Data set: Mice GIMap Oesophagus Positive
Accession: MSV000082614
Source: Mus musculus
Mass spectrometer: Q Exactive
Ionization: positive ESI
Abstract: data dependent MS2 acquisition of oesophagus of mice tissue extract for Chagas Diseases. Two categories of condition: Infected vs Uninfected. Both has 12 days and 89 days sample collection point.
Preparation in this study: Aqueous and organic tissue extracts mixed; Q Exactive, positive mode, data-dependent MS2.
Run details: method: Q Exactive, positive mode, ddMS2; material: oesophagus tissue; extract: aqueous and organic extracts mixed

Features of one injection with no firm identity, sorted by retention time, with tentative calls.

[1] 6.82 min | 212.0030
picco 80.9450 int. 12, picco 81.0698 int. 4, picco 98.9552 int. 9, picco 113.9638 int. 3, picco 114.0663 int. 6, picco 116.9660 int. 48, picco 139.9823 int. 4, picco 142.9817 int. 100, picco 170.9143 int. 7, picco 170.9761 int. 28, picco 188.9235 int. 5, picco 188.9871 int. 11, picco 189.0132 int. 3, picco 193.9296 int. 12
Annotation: Reads as inorganic or metal-containing ion. This scan alone may not settle the call. Confidence 0.78.

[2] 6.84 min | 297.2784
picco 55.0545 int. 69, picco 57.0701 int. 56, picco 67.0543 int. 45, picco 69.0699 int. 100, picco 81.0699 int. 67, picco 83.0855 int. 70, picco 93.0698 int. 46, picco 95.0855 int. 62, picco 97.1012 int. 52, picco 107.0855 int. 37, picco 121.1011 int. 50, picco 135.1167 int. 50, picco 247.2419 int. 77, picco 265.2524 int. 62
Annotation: A weak lead: FA 18:1 methyl ester, C19H36O2, [M+H]+. Confidence 0.65.
Peak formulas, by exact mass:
- 55.0545 C4H7+
- 57.0701 C4H9+
- 67.0543 C5H7+
- 69.0699 C5H9+
- 81.0699 C6H9+
- 83.0855 C6H11+
- 93.0698 C7H9+
- 95.0855 C7H11+
- 97.1012 C7H13+
- 107.0855 C8H11+ (C11H26O2 lost)
- 121.1011 C9H13+ (C10H24O2 lost)
- 135.1167 C10H15+ (C9H22O2 lost)
- 247.2419 C18H31+ (CH6O2 lost)
- 265.2524 C18H33O+ (CH4O lost)

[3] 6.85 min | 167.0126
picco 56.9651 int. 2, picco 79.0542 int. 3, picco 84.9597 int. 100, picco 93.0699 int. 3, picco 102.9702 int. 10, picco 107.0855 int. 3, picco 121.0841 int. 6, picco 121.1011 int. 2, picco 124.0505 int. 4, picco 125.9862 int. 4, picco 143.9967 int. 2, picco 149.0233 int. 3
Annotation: Reads as calcium adduct ion (CaC5H7N2O2+). This scan alone may not settle the call. Confidence 0.74.

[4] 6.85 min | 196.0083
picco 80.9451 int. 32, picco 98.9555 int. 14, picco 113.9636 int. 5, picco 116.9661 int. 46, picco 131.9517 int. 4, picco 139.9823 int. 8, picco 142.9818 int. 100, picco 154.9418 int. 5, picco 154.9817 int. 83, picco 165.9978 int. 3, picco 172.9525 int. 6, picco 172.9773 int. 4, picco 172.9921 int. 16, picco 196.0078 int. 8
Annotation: Reads as inorganic or metal-containing ion. Confidence 0.80.

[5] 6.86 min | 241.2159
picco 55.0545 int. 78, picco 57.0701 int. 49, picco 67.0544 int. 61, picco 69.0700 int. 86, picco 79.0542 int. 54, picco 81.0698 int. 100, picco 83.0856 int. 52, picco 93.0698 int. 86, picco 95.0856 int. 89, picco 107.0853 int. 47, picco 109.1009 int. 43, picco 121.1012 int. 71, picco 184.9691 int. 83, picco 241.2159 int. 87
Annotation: Likely formula C15H28O2 ([M+H]+, ion C15H29O2+). Confidence 0.77.
Peak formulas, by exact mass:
- 55.0545 C4H7+ (C11H22O2 lost)
- 57.0701 C4H9+ (C11H20O2 lost)
- 67.0544 C5H7+ (C10H22O2 lost)
- 69.0700 C5H9+ (C10H20O2 lost)
- 79.0542 C6H7+ (C9H22O2 lost)
- 81.0698 C6H9+ (C9H20O2 lost)
- 83.0856 C6H11+ (C9H18O2 lost)
- 93.0698 C7H9+ (C8H20O2 lost)
- 95.0856 C7H11+ (C8H18O2 lost)
- 107.0853 C8H11+ (C7H18O2 lost)
- 109.1009 C8H13+ (C7H16O2 lost)
- 121.1012 C9H13+ (C6H16O2 lost)
- 241.2159 precursor

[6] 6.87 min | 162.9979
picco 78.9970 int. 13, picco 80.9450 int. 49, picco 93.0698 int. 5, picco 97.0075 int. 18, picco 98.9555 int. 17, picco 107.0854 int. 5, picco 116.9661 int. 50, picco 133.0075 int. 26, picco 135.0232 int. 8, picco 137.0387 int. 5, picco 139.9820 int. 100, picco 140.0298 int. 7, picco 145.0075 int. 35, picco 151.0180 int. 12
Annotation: Reads as inorganic or metal-containing ion. This scan alone may not settle the call. Confidence 0.78.

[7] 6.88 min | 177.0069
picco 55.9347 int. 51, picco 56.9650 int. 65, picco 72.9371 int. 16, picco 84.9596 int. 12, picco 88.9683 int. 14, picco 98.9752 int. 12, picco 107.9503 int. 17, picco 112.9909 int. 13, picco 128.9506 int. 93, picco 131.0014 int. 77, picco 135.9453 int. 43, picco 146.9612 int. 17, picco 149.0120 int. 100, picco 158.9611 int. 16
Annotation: Reads as inorganic or metal-containing ion. Confidence 0.80.

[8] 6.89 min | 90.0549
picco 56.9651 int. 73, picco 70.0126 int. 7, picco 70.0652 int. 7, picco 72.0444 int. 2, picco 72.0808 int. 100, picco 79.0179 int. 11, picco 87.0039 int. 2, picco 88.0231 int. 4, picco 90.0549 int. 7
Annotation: The ion is C3H8NO2+. Much of the strong signal is not assigned to this ion.

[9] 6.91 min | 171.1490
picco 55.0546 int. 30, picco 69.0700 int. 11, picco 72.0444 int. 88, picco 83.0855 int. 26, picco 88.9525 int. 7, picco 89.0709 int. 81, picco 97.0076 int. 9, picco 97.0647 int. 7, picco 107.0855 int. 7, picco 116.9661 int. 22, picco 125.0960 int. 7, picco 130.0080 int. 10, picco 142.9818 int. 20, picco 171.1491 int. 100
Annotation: Likely formula C9H18N2O ([M+H]+, ion C9H19N2O+). Confidence 0.89.
Chance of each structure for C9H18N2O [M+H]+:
- 3-Cyclohexyl-1,1-dimethylurea, CN(C)C(=O)NC1CCCCC1 (0.24)
- something else (0.76)
Peak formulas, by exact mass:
- 55.0546 C4H7+ (C5H12N2O lost)
- 69.0700 C5H9+ (C4H10N2O lost)
- 72.0444 C3H6NO+ (C6H13N lost)
- 83.0855 C6H11+ (C3H8N2O lost)
- 89.0709 C3H9N2O+ (C6H10 lost)
- 97.0647 C6H9O+ (C3H10N2 lost)
- 107.0855 C8H11+ (CH8N2O lost)
- 125.0960 C8H13O+ (CH6N2 lost)
- 171.1491 precursor

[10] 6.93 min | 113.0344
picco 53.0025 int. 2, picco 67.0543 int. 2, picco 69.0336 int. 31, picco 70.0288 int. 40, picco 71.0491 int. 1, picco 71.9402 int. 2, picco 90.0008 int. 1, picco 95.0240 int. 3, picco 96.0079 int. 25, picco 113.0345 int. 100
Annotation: [M+H]+ of C4H4N2O2; a weak lead is Uracil, O=c1cc[nH]c(=O)[nH]1 or something close to it. Class: Diazines. Confidence 0.58.
Chance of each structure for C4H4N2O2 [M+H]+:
- Uracil, O=c1cc[nH]c(=O)[nH]1 (0.40)
- something else (0.60)
Peak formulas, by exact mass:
- 70.0288 C3H4NO+ (HNCO lost)
- 95.0240 C4H3N2O+ (H2O lost)
- 96.0079 C4H2NO2+ (NH3 lost)
- 113.0345 precursor

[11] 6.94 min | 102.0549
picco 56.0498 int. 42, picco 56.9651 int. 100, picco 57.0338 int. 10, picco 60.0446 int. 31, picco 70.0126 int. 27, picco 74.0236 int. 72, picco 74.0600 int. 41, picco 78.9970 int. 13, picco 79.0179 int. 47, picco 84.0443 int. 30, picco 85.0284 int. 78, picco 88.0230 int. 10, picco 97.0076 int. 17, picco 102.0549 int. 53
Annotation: Ion formula probably C4H8NO2+. Confidence 0.67.
Chance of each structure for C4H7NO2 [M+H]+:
- Homoserine lactone, NC1CCOC1=O (0.06)
- Acetoacetamide, CC(=O)CC(N)=O (0.04)
- something else (0.90)
Peak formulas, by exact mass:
- 56.0498 C3H6N+ (CH2O2 lost)
- 57.0338 C3H5O+ (CH3NO lost)
- 60.0446 C2H6NO+ (C2H2O lost)
- 74.0236 C2H4NO2+ (C2H4 lost)
- 74.0600 C3H8NO+ (CO lost)
- 84.0443 C4H6NO+ (H2O lost)
- 85.0284 C4H5O2+ (NH3 lost)
- 102.0549 precursor

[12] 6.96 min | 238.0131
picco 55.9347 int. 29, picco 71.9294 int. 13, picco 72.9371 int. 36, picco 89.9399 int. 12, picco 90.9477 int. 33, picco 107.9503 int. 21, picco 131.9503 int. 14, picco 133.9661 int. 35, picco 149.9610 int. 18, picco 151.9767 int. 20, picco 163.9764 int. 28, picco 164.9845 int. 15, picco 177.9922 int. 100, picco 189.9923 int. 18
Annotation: Reads as inorganic or metal-containing ion. Confidence 0.80.

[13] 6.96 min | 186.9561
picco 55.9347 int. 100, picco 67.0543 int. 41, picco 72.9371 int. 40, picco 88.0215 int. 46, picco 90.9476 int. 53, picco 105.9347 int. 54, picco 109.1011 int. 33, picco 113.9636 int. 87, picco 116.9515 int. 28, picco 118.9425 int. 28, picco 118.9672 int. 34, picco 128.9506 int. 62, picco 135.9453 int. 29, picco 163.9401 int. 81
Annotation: Reads as inorganic or metal-containing ion. Confidence 0.80.

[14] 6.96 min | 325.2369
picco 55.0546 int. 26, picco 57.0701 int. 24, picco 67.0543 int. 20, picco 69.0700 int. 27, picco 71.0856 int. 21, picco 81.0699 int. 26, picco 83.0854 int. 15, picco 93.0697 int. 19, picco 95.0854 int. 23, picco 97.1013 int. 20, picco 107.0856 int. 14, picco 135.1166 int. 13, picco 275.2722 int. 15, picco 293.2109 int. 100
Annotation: A weak lead: FA 18:3;O2 methyl ester, C19H32O4, [M+H]+. Confidence 0.64.
Peak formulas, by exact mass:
- 55.0546 C4H7+
- 57.0701 C4H9+
- 67.0543 C5H7+
- 69.0700 C5H9+
- 71.0856 C5H11+
- 81.0699 C6H9+
- 83.0854 C6H11+
- 93.0697 C7H9+
- 95.0854 C7H11+
- 97.1013 C7H13+
- 107.0856 C8H11+
- 135.1166 C10H15+ (C9H18O4 lost)
- 293.2109 C18H29O3+ (CH4O lost)

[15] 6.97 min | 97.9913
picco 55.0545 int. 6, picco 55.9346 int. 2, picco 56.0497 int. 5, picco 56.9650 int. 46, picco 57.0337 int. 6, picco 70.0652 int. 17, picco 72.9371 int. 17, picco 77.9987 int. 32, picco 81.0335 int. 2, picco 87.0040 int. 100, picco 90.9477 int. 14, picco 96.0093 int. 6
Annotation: Reads as magnesium adduct ion (MgC2H4NS+). Confidence 0.91.

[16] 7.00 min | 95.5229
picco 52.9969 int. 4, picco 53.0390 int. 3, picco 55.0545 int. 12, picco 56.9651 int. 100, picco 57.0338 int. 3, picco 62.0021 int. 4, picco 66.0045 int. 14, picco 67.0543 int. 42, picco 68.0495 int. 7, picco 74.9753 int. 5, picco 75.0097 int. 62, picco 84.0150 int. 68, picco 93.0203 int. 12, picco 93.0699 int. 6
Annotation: Formula: undetermined. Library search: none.

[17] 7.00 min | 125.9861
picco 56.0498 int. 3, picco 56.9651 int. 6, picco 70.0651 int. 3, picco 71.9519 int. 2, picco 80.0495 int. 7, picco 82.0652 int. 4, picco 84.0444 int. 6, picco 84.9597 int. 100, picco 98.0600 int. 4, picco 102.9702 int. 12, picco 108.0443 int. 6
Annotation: Reads as calcium adduct ion (CaC3H4NO2+). Confidence 0.65.

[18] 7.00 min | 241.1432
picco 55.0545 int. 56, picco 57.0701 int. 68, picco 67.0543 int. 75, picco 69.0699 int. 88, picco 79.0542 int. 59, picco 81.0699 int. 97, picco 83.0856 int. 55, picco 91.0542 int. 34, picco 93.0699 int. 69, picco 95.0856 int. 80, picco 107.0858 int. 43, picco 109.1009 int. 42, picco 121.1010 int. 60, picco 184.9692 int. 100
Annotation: The ion is C13H21O4+. Confidence 0.96.
Peak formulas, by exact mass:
- 55.0545 C4H7+ (C9H14O4 lost)
- 57.0701 C4H9+ (C9H12O4 lost)
- 67.0543 C5H7+ (C8H14O4 lost)
- 69.0699 C5H9+ (C8H12O4 lost)
- 79.0542 C6H7+ (C7H14O4 lost)
- 81.0699 C6H9+ (C7H12O4 lost)
- 83.0856 C6H11+ (C7H10O4 lost)
- 91.0542 C7H7+ (C6H14O4 lost)
- 93.0699 C7H9+ (C6H12O4 lost)
- 95.0856 C7H11+ (C6H10O4 lost)
- 107.0858 C8H11+ (C5H10O4 lost)
- 109.1009 C8H13+ (C5H8O4 lost)
- 121.1010 C9H13+ (C4H8O4 lost)

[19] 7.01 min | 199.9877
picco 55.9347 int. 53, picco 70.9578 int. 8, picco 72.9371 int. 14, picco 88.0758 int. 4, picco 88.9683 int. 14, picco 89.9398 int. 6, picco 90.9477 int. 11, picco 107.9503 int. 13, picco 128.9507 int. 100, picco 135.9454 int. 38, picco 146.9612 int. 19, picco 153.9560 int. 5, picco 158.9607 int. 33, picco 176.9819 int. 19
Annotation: Reads as inorganic or metal-containing ion. Confidence 0.80.

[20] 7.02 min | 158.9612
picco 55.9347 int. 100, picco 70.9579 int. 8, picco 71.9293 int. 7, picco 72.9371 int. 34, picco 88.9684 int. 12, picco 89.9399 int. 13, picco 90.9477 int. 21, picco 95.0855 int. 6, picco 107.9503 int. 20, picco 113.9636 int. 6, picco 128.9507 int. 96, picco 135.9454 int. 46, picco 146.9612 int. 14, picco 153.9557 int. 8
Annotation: Reads as inorganic or metal-containing ion. Confidence 0.80.

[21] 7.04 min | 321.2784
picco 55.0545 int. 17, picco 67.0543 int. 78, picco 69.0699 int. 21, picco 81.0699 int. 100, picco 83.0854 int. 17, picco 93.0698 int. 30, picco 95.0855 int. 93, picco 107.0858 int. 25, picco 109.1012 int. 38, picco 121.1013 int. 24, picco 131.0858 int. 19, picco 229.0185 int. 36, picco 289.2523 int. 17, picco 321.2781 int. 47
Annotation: A weak lead: FA 20:2;O methyl ester, C21H38O3, [M+H-H2O]+. Confidence 0.82.
Peak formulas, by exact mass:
- 55.0545 C4H7+
- 67.0543 C5H7+
- 69.0699 C5H9+
- 81.0699 C6H9+
- 83.0854 C6H11+
- 93.0698 C7H9+
- 95.0855 C7H11+
- 107.0858 C8H11+
- 109.1012 C8H13+
- 121.1013 C9H13+
- 131.0858 C10H11+ (C11H26O2 lost)
- 289.2523 C20H33O+ (CH4O lost)
- 321.2781 precursor

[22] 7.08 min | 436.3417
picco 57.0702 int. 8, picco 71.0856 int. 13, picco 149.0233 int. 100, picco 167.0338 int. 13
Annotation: Likely formula C26H42O4 ([M+NH4]+, ion C26H46NO4+). Confidence 0.93.
Chance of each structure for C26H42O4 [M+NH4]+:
- Dinonyl phthalate, CCCCCCCCCOC(=O)c1ccccc1C(=O)OCCCCCCCCC (0.11)
- Octyl decyl phthalate, CCCCCCCCCCOC(=O)c1ccccc1C(=O)OCCCCCCCC (0.05)
- 1-O-heptyl 2-O-undecyl benzene-1,2-dicarboxylate, CCCCCCCCCCCOC(=O)c1ccccc1C(=O)OCCCCCCC (0.04)
- bis(2-ethylheptyl) benzene-1,2-dicarboxylate, CCCCCC(CC)COC(=O)c1ccccc1C(=O)OCC(CC)CCCCC (0.03)
- something else (0.77)
Peak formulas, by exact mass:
- 57.0702 C4H9+
- 71.0856 C5H11+
- 149.0233 C8H5O3+
- 167.0338 C8H7O4+

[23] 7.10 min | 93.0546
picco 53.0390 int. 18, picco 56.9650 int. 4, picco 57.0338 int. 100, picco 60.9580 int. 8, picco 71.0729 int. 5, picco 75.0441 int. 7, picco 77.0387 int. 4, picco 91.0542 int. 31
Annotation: [M+H]+ of C3H8O3; a weak lead is Glycerol, OCC(O)CO or something close to it. Confidence 0.51.
Chance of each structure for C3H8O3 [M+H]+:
- Glycerol, OCC(O)CO (0.49)
- something else (0.51)
Peak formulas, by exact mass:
- 57.0338 C3H5O+ (2 H2O lost)
- 75.0441 C3H7O2+ (H2O lost)

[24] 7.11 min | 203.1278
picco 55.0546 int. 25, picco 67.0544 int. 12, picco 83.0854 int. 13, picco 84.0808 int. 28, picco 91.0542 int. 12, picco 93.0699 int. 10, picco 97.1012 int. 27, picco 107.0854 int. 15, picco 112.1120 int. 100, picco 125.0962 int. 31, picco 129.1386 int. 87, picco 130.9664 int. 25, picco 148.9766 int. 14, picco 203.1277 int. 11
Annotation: Small ions: 129.1386 C7H17N2+, 125.0962 C8H13O+, 112.1120 C7H14N+, 97.1012 C7H13+, 84.0808 C5H10N+, 83.0854 C6H11+, 67.0544 C5H7+, 55.0546 C4H7+. Commonly read as 84.0808 (lysine or pipecolate immonium), though other structures fit. Formula: undetermined. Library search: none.

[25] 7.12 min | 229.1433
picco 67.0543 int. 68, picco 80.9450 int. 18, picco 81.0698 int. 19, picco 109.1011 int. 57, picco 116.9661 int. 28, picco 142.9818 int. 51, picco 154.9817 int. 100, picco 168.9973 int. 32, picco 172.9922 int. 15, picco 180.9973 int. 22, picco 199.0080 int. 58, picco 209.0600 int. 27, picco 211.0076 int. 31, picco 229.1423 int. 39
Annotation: Likely formula C12H20O4 ([M+H]+, ion C12H21O4+). Much of the strong signal is not assigned to this ion.

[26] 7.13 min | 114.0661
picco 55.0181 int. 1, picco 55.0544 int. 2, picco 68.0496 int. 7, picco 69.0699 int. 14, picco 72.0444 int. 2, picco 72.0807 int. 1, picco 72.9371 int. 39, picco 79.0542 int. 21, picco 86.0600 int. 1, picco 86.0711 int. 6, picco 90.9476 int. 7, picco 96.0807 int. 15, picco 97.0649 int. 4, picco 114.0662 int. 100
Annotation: The ion is C4H8N3O+.

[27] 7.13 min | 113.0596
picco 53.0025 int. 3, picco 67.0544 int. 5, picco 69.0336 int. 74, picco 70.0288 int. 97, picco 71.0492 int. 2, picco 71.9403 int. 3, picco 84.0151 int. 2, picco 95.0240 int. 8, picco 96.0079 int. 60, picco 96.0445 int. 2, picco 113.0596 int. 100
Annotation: Likely formula C6H8O2 ([M+H]+, ion C6H9O2+).

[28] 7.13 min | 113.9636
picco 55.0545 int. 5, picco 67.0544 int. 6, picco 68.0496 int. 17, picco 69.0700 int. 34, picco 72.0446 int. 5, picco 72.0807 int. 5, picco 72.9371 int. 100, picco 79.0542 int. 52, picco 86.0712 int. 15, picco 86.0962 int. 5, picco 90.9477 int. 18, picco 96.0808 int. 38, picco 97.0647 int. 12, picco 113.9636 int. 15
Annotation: Reads as iron adduct ion (FeC2H4NO+). Confidence 0.97.

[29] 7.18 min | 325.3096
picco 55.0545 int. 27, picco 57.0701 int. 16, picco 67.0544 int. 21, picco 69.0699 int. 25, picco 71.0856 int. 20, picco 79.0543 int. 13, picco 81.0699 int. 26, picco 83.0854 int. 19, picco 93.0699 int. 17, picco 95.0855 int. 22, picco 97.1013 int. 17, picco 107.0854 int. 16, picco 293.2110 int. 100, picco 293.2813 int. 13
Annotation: The ion is C21H41O2+. Confidence 0.95.
Peak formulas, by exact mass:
- 55.0545 C4H7+
- 57.0701 C4H9+
- 67.0544 C5H7+
- 69.0699 C5H9+
- 71.0856 C5H11+
- 79.0543 C6H7+
- 81.0699 C6H9+
- 83.0854 C6H11+
- 93.0699 C7H9+
- 95.0855 C7H11+
- 97.1013 C7H13+
- 107.0854 C8H11+
